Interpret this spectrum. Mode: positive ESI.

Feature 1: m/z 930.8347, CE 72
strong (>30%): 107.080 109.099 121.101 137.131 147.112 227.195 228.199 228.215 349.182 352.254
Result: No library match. Formula: undetermined. Fragments with one fitting formula: 147.112 C6H15N2O2+, 137.131 C10H17+, 121.101 C9H13+, 109.099 C8H13+, 107.080 C3H11N2O2+. RT 717 s.

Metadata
Source: Homo sapiens
Instrument: Agilent 6550 QTOF
Sample: material: follicular fluid; method: RPLC positive mode; clinical group: unexplained infertility; fertility status: UI; sample source: Follicular fluid
Title: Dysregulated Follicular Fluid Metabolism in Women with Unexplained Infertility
